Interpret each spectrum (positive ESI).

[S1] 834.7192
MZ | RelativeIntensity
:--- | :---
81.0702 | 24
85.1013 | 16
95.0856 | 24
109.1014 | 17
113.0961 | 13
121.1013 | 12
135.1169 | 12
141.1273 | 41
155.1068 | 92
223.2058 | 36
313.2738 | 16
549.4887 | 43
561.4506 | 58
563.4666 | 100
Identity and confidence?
Tentative composition C51H96NO7+. tR 12.4 min.

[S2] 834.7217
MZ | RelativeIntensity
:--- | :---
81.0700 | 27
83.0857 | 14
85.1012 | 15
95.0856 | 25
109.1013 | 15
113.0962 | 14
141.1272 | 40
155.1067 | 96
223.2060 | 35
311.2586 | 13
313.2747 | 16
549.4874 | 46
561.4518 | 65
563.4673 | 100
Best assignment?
Tentative composition C51H96NO7+. tR 12.4 min.

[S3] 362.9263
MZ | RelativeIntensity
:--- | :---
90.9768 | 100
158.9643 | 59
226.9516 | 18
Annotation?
Probably not a sample metabolite as such: salt cluster ion, C5H5O10Na6+. Estimated probability 0.94. tR 12.5 min.

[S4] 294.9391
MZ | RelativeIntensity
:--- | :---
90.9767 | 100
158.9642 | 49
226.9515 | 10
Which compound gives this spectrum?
Reads as inorganic or metal-containing ion. Estimated probability 0.80. tR 12.8 min.

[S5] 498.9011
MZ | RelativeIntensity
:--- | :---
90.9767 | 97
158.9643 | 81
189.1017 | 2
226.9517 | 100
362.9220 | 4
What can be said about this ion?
Probably not a sample metabolite as such: salt cluster ion, C7H3O10F6Na6+. Estimated probability 0.96. tR 12.7 min.

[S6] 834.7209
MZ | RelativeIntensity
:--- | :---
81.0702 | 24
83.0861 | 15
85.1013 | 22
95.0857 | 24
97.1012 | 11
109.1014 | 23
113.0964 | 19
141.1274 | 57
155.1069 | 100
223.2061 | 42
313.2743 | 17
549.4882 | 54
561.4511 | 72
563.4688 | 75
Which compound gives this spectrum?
Tentative composition C51H96NO7+. tR 12.3 min.

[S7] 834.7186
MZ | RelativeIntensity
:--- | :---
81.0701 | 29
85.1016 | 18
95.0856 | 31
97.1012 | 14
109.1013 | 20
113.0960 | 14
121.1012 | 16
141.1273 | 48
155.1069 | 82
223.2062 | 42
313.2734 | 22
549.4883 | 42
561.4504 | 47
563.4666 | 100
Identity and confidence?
Tentative composition C51H96NO7+. tR 12.6 min.

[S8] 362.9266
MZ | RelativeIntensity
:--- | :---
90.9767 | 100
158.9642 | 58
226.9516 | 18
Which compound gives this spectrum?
Reads as inorganic or metal-containing ion. Estimated probability 0.80. tR 12.4 min.

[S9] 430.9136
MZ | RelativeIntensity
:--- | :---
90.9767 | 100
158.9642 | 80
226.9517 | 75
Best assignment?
Probably not a sample metabolite as such: salt cluster ion, C6H6O12Na7+. Estimated probability 0.84. tR 12.8 min.

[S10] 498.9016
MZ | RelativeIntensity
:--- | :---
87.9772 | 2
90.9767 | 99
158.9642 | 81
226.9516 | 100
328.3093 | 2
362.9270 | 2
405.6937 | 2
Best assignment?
Probably not a sample metabolite as such: salt cluster ion, C7H3O10F6Na6+. Estimated probability 0.96. tR 12.8 min.

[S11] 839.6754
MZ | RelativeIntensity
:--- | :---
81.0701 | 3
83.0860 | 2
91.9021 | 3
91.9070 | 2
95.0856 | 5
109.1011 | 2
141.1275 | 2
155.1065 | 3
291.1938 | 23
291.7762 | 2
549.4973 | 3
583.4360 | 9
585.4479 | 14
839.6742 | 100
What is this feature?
Fragment formulas: 585.4479 C35H62NaO5+, 291.1938 C16H28NaO3+. Tentative composition C51H92NaO7+. tR 12.6 min.

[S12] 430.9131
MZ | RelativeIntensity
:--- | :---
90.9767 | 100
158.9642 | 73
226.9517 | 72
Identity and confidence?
Reads as inorganic or metal-containing ion. Estimated probability 0.80. tR 12.5 min.

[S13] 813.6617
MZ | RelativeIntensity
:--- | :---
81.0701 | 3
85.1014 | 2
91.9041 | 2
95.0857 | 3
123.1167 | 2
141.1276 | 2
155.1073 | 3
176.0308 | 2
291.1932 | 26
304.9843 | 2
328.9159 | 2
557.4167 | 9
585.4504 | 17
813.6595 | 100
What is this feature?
Peaks explained: 585.4504 C35H62NaO5+, 557.4167 C33H58NaO5+, 291.1932 C16H28NaO3+. Tentative composition C49H90NaO7+. tR 12.5 min.

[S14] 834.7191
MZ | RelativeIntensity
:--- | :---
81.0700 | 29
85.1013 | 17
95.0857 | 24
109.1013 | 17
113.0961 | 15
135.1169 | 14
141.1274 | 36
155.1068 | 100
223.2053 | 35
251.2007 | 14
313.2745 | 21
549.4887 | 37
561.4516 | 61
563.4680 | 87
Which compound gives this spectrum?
Tentative composition C51H96NO7+. tR 12.5 min.

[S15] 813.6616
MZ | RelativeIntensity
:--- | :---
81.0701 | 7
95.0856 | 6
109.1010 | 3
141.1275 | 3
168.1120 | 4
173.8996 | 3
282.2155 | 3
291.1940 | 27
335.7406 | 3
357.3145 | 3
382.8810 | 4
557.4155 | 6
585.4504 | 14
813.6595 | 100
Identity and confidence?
Peaks explained: 585.4504 C35H62NaO5+, 291.1940 C16H28NaO3+, 95.0856 C7H11+, 81.0701 C6H9+. Tentative composition C49H90NaO7+. tR 12.6 min.

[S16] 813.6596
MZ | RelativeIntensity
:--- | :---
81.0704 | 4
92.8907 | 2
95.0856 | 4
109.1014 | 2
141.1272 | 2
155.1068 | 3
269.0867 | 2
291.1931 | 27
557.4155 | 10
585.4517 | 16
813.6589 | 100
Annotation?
Peaks explained: 585.4517 C35H62NaO5+, 557.4155 C33H58NaO5+, 291.1931 C16H28NaO3+, 95.0856 C7H11+. Tentative composition C49H90NaO7+. tR 12.4 min.

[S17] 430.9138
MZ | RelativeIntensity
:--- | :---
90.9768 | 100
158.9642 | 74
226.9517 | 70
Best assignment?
Probably not a sample metabolite as such: salt cluster ion, C6H6O12Na7+. Estimated probability 0.84. tR 12.7 min.

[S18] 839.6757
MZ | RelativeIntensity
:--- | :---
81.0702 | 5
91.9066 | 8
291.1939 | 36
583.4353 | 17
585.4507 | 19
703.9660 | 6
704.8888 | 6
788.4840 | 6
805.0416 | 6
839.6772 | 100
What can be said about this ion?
Main product ions: 583.4353 C35H60NaO5+, 291.1939 C16H28NaO3+. Tentative composition C51H92NaO7+. tR 12.8 min.

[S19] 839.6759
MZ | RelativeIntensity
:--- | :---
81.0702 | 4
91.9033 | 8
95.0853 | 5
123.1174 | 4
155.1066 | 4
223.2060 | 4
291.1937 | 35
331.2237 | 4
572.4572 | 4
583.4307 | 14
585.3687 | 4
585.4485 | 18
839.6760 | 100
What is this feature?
Fragment formulas: 585.4485 C35H62NaO5+, 583.4307 C35H60NaO5+, 291.1937 C16H28NaO3+. Tentative composition C51H92NaO7+. tR 12.7 min.

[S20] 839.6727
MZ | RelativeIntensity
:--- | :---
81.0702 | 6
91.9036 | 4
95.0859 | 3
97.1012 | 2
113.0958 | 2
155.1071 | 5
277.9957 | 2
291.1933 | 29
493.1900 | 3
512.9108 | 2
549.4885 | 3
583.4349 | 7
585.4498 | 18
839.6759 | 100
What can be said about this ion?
Peaks explained: 583.4349 C35H60NaO5+, 291.1933 C16H28NaO3+, 81.0702 C6H9+. Tentative composition C51H92NaO7+. tR 12.6 min.

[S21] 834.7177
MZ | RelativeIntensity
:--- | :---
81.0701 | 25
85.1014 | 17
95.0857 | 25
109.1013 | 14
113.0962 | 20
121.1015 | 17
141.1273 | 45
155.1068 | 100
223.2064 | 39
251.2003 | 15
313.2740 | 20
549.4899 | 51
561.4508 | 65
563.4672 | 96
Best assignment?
Tentative composition C51H96NO7+. tR 12.4 min.

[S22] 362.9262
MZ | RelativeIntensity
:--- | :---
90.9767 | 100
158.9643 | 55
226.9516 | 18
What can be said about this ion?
Reads as inorganic or metal-containing ion. Estimated probability 0.80. tR 12.6 min.

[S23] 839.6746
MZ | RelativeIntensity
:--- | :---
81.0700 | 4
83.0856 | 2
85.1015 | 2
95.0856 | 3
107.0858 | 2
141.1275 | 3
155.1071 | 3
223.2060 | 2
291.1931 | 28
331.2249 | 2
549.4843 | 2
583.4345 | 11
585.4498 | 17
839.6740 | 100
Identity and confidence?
Fragment formulas: 583.4345 C35H60NaO5+, 291.1931 C16H28NaO3+, 81.0700 C6H9+. Tentative composition C51H92NaO7+. tR 12.4 min.

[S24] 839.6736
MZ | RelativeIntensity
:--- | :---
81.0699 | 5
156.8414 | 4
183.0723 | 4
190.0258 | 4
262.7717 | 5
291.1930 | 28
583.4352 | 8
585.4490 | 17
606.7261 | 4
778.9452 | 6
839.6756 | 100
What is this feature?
Peaks explained: 583.4352 C35H60NaO5+, 291.1930 C16H28NaO3+, 81.0699 C6H9+. Tentative composition C51H92NaO7+. tR 12.7 min.

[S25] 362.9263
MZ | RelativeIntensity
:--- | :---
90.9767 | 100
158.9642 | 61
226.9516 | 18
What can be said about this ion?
Reads as inorganic or metal-containing ion. Estimated probability 0.80. tR 12.8 min.

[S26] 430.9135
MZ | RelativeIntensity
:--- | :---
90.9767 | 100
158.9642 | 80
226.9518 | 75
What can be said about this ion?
Probably not a sample metabolite as such: salt cluster ion, C6H6O12Na7+. Estimated probability 0.84. tR 12.4 min.

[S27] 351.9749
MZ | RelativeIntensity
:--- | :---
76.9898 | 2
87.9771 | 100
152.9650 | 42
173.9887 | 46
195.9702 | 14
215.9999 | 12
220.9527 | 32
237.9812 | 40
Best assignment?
Reads as inorganic or metal-containing ion. Estimated probability 0.80. tR 12.8 min.

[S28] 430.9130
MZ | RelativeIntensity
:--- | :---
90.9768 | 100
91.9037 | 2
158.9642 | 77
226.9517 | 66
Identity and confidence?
Reads as inorganic or metal-containing ion. Estimated probability 0.80. tR 12.6 min.

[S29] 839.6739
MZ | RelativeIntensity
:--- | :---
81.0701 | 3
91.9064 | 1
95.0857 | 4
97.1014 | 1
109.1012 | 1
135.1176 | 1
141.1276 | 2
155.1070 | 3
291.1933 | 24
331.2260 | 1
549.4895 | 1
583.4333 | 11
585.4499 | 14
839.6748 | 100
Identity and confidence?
Fragment formulas: 583.4333 C35H60NaO5+, 291.1933 C16H28NaO3+. Tentative composition C51H92NaO7+. tR 12.3 min.

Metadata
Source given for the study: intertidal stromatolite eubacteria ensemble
Instrument: Q Exactive
Preparation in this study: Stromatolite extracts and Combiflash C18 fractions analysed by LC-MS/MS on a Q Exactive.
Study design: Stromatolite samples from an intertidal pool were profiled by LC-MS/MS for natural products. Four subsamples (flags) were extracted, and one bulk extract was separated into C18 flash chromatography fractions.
Setting: intertidal pool
Title: South African Stromatolites 03/18 Scoenmakerskop
MassIVE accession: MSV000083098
